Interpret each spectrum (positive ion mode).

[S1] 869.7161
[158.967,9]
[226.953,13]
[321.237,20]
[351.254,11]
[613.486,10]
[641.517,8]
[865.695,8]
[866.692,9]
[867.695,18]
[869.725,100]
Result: Best ion formula, uncertain: C53H98NaO7+. The call may need more than this one scan. Eluted at 644 s.

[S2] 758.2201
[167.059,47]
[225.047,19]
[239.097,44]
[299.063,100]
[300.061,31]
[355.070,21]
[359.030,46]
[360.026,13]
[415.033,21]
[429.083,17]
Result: Likely siloxane background ion. Eluted at 662 s.

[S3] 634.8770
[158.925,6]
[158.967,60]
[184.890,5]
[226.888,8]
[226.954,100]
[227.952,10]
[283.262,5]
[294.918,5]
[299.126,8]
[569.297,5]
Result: Likely inorganic or metal-containing ion. Eluted at 693 s.

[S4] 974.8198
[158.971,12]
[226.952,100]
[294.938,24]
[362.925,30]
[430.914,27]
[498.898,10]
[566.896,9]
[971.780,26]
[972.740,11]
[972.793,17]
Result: Best ion formula, uncertain: C63H108NO6+. This scan alone may not settle the call. Much of the strong signal is not assigned to this ion. Eluted at 727 s.

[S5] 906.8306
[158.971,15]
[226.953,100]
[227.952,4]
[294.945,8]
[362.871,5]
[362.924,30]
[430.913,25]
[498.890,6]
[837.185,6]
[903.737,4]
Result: Probably not a sample metabolite as such: salt cluster ion, C13H13O26Na14+. This scan alone may not settle the call. Eluted at 727 s.

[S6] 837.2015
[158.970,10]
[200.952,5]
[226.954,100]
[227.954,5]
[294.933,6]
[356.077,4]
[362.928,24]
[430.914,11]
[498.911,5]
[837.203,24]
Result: Likely siloxane background ion. This scan alone may not settle the call. Eluted at 728 s.

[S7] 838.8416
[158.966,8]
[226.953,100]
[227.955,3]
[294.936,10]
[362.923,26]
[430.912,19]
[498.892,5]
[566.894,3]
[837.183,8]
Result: Probably not a sample metabolite as such: salt cluster ion, C12H8O20F6Na11+. Eluted at 732 s.

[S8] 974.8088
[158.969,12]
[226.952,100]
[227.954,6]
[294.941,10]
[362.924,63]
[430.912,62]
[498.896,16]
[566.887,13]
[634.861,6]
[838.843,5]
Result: Best ion formula, uncertain: C63H108NO6+. This scan alone may not settle the call. Much of the strong signal is not assigned to this ion. Eluted at 733 s.

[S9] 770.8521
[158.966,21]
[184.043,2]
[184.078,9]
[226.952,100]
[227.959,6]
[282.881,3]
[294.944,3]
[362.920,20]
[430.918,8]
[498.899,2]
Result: Probably not a sample metabolite as such: salt cluster ion, C11H7O18F6Na10+. This scan alone may not settle the call. Eluted at 738 s.

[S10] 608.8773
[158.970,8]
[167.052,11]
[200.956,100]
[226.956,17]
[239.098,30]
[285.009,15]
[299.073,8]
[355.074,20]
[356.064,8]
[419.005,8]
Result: Likely inorganic or metal-containing ion. This scan alone may not settle the call. Eluted at 739 s.

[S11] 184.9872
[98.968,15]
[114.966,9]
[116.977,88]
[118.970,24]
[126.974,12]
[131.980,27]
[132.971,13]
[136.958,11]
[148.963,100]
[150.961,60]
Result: Likely inorganic or metal-containing ion. Eluted at 743 s.

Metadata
Source given for the study: animalia
MS platform: maXis
Preparation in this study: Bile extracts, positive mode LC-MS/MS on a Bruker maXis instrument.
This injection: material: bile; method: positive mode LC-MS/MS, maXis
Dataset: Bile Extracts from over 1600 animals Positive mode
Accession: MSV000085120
